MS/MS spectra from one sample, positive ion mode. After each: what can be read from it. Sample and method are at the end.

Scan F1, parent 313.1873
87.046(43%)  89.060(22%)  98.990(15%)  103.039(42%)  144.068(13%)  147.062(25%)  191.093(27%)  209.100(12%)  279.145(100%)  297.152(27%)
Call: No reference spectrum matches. Formula: undetermined. Fragments with one fitting formula: 103.039 C4H7O3+, 89.060 C4H9O2+. It comes off at 2.3 min.

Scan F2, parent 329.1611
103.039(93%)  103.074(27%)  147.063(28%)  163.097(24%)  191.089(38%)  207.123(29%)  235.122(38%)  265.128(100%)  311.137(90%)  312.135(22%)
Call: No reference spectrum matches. Formula: undetermined. Neutral losses: NH3 to 312.135. Fragments with one fitting formula: 103.039 C4H7O3+. It comes off at 2.4 min.

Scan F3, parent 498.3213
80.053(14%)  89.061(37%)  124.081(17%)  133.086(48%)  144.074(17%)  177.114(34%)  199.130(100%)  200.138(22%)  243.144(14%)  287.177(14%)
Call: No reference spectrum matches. Formula: undetermined. Fragments with one fitting formula: 89.061 C4H9O2+. It comes off at 4.1 min.

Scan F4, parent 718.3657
157.101(26%) [C12H13+]  171.117(20%) [C13H15+]  171.136(46%)  357.279(100%) [C24H37O2+]  358.283(22%)  410.326(26%) [C24H44NO4+]  619.401(27%)  641.316(40%) [C32H49O13+ (C2H7NO2 lost)]  699.339(21%)  716.466(19%)
Call: Best ion formula, uncertain: C34H56NO15+. This ion alone may not settle the call. It comes off at 5.5 min.

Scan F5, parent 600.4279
89.059(32%) [C4H9O2+]  133.087(20%)  177.111(20%)  213.185(100%) [C13H25O2+]  214.187(14%)  527.327(17%)  583.408(19%)  597.403(15%)  598.455(13%)  600.429(54%) [C29H62NO11+ (precursor)]
Call: Likely formula C29H58O11 ([M+NH4]+, ion C29H62NO11+). A better scan would help confirm this. It comes off at 6.0 min.
Chance of each structure for C29H58O11 [M+NH4]+: CCCCCCCCCCC(=O)OCCOCCOCCOCCOCCOCCOCCOCCOCCO (in silico), p=13%; something else, p=87%

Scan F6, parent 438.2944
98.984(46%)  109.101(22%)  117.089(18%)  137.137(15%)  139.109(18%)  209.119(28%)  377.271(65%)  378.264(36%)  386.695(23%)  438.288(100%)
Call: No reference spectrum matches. Formula: undetermined. Fragments with one fitting formula: 109.101 C8H13+. It comes off at 7.3 min.

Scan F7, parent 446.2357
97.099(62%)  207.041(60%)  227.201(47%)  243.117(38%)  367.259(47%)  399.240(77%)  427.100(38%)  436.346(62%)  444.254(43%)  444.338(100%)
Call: Best ion formula, uncertain: C25H36NO4S+. It comes off at 9.8 min.

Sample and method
Species: Homo sapiens
MS platform: maXis
Study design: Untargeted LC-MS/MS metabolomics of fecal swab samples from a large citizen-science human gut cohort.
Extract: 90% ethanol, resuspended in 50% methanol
Material: feces
Clinical group: unhealthy (not otherwise specified)
Study: AmericanGut3K dataset
Accession: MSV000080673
